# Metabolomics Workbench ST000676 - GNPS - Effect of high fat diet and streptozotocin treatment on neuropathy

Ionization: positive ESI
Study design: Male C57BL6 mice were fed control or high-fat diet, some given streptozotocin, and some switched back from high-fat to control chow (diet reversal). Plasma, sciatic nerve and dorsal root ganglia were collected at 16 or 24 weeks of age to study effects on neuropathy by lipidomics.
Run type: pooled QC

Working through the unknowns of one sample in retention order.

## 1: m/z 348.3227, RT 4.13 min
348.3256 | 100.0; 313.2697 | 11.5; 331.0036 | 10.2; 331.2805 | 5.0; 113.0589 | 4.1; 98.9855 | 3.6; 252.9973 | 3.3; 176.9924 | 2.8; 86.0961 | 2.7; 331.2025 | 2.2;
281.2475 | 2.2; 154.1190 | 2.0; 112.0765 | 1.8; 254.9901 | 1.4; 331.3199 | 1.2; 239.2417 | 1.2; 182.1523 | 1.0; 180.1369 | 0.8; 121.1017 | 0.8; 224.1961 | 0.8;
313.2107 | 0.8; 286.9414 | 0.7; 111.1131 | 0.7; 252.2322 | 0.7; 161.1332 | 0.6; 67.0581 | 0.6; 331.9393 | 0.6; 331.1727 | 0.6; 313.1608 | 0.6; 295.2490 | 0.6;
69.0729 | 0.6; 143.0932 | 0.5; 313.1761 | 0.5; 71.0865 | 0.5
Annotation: By mass alone: 121.1017 C9H13+, 112.0765 C6H10NO+, 86.0961 C5H12N+. No confident formula. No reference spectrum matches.

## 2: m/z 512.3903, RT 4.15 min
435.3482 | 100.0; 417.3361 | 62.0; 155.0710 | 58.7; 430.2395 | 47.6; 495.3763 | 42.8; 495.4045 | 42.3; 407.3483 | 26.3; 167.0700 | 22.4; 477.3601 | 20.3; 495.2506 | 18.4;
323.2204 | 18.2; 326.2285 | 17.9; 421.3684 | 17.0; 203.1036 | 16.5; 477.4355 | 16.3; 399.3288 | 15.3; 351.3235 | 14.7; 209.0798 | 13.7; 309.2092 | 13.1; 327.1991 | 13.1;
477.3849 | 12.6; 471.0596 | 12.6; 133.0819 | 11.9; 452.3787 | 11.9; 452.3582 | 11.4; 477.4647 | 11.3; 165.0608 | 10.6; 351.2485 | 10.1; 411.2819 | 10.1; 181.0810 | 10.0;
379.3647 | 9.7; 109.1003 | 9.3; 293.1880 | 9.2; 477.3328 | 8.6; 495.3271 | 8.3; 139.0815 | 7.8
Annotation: By mass alone: 155.0710 C8H11O3+, 109.1003 C8H13+. No confident formula. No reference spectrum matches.

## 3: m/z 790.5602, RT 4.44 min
790.5598 | 100.0 = precursor; 772.5499 | 35.6 = C42H79NO9P+ (loss of H2O); 756.5513 | 27.8; 184.0729 | 23.7 = C5H15NO4P+; 754.5375 | 2.6 = C42H77NO8P+ (loss of 2 H2O)
Annotation: Tentative composition C42H81NO10P+. (p = 0.69)

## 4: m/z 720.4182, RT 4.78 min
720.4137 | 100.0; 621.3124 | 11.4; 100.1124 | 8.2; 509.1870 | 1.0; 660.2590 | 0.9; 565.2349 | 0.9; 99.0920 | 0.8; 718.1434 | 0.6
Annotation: By mass alone: 100.1124 C6H14N+, 99.0920 C5H11N2+. Ranked ion formulas (unconfirmed): C35H62NO14+ (76% of fragment height). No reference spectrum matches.

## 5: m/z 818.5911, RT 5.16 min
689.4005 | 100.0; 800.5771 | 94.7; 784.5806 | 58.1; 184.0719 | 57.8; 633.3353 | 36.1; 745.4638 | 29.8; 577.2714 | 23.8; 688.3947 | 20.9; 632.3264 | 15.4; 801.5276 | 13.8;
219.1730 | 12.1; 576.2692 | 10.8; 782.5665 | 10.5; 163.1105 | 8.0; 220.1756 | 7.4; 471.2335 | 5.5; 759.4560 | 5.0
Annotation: Losses from the precursor: H2O to 800.5771, 2 H2O to 782.5665. No confident formula. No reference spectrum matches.

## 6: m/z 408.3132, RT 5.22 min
149.0225 | 100.0 = C8H5O3+; 391.2834 | 70.2 = C24H39O4+ (loss of NH3); 167.0325 | 14.8; 279.1578 | 10.1 = C16H23O4+
Annotation: Likely formula C24H38O4 ([M+NH4]+, ion C24H42NO4+). Likely class: Benzene and substituted derivatives. (p = 0.87).
Chance of each structure for C24H38O4 [M+NH4]+: Bis(2-ethylhexyl) terephthalate, CCCCC(CC)COC(=O)c1ccc(C(=O)OCC(CC)CCCC)cc1, p=0.30; bis(2-ethylhexyl) benzene-1,3-dicarboxylate, CCCCC(CC)COC(=O)c1cccc(C(=O)OCC(CC)CCCC)c1, p=0.09; dioctyl benzene-1,4-dicarboxylate, CCCCCCCCOC(=O)c1ccc(C(=O)OCCCCCCCC)cc1, p=0.06; bis(6-methylheptyl) benzene-1,3-dicarboxylate, CC(C)CCCCCOC(=O)c1cccc(C(=O)OCCCCCC(C)C)c1, p=0.04; dioctyl benzene-1,3-dicarboxylate, CCCCCCCCOC(=O)c1cccc(C(=O)OCCCCCCCC)c1, p=0.04; not listed, p=0.47

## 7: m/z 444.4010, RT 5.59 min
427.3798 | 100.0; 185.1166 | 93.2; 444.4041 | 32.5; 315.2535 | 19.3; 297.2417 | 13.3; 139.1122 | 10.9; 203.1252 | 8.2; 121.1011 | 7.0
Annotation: By mass alone: 139.1122 C9H15O+, 121.1011 C9H13+. No confident formula. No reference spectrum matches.

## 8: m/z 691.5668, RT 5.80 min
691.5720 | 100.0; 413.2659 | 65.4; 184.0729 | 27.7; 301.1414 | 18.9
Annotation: Ranked ion formulas (unconfirmed): C46H75O4+ (95% of fragment height). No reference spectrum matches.

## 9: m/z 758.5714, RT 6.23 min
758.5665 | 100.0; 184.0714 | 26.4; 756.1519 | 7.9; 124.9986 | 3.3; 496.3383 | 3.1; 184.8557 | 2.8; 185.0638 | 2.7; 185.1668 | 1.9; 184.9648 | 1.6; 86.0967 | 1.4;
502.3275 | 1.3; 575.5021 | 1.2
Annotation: Tentative composition C42H81NO8P+. The call may need more than this one scan.

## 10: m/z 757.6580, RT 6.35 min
184.0728 | 100.0 = C5H15NO4P+; 756.1481 | 6.6
Annotation: A weak lead: SM 39:0;O2, C44H91N2O6P, [M+H-H2O]+. This scan alone may not settle the call. (p = 0.51)

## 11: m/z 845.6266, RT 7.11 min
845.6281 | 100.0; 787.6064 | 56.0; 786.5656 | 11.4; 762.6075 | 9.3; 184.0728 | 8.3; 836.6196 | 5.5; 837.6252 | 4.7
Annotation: Tentative composition C48H88NNaO7P+. The selected precursor is its M+1 isotope peak.

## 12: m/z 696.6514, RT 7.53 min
696.6523 | 100.0 = precursor; 581.5392 | 21.2; 311.2950 | 17.6 = C20H39O2+; 579.5363 | 1.7 = C37H71O4+
Annotation: [M]+ of C43H86NO5; a weak lead is 2-hydroxyethyl-methyl-bis(2-octadecanoyloxyethyl)azanium, CCCCCCCCCCCCCCCCCC(=O)OCC[N+](C)(CCO)CCOC(=O)CCCCCCCCCCCCCCCCC or something close to it. (p = 0.51).
Chance of each structure: 2-hydroxyethyl-methyl-bis(2-octadecanoyloxyethyl)azanium, CCCCCCCCCCCCCCCCCC(=O)OCC[N+](C)(CCO)CCOC(=O)CCCCCCCCCCCCCCCCC as [M]+, p=0.41; CCCCCCCCCCCCCCCCCC(=O)OCCN(CCCO)CCOC(=O)CCCCCCCCCCCCCCCCC as [M+H]+, p=0.07; not listed, p=0.52

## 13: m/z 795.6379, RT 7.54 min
795.6349 | 100.0 = precursor; 736.5622 | 20.0 = C41H80NNaO6P+ (loss of C3H9N); 612.5679 | 10.2; 654.5823 | 0.9
Annotation: Likely formula C44H89N2O6P ([M+Na]+, ion C44H89N2NaO6P+). This scan alone may not settle the call. (p = 0.89)

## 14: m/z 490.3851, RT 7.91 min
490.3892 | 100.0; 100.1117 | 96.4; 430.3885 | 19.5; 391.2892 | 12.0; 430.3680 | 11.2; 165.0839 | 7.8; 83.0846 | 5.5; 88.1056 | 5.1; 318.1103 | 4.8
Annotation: By mass alone: 100.1117 C6H14N+, 83.0846 C6H11+. No confident formula. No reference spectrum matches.

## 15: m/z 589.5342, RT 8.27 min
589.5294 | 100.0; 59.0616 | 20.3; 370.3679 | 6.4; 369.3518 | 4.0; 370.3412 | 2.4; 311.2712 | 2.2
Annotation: Tentative composition C37H69N2O3+. Another ion of the same compound would help confirm this.
